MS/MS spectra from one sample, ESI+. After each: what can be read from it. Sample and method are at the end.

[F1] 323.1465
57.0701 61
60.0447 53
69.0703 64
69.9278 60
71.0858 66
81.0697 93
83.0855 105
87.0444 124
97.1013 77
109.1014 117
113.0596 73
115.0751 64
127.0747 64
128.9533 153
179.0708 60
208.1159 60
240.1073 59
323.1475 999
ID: C15H24NaO6+; most likely C15H24O6 as [M+Na]+. No structure assigned. Another ion of the same compound would help confirm this. Eluted at 4.3 min.
Peak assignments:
  57.0701 C4H9+
  69.0703 C5H9+
  71.0858 C5H11+
  81.0697 C6H9+
  83.0855 C6H11+
  87.0444 C4H7O2+
  97.1013 C7H13+
  109.1014 C8H13+
  113.0596 C6H9O2+
  115.0751 C6H11O2+
  127.0747 C7H11O2+
  179.0708 C10H11O3+
  323.1475 C15H24NaO6+ (precursor)

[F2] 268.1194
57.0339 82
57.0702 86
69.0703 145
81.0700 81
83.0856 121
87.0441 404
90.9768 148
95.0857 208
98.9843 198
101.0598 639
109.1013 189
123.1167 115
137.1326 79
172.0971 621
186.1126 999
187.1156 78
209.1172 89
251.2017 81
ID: Best ion formula, uncertain: C13H18NO5+. This spectrum alone may not be enough to confirm it. Eluted at 4.3 min.
Peak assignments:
  57.0339 C3H5O+
  57.0702 C4H9+
  69.0703 C5H9+
  81.0700 C6H9+
  83.0856 C6H11+
  87.0441 C4H7O2+
  95.0857 C7H11+
  101.0598 C5H9O2+
  109.1013 C8H13+
  123.1167 C9H15+
  137.1326 C10H17+
  172.0971 C8H14NO3+
  186.1126 C9H16NO3+
  209.1172 C12H17O3+

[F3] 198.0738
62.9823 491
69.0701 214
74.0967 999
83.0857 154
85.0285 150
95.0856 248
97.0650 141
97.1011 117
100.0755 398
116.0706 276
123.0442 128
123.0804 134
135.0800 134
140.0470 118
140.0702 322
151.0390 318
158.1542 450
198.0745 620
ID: Fragments with one fitting formula: 116.0706 C5H10NO2+, 85.0285 C4H5O2+, 74.0967 C4H12N+, 69.0701 C5H9+. No formula scored well. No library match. Eluted at 4.3 min.

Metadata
Organism or sample type: Homo sapiens
MS platform: Q Exactive
Study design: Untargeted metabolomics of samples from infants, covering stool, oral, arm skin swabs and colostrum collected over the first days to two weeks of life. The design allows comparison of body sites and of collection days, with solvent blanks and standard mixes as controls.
Sample metadata: run type: standard; method: C18 reverse phase, positive ESI, Q Exactive; extract: ethanol-water (9:1)
Tags: SEED, untargeted metabolomics, fecal
Accession: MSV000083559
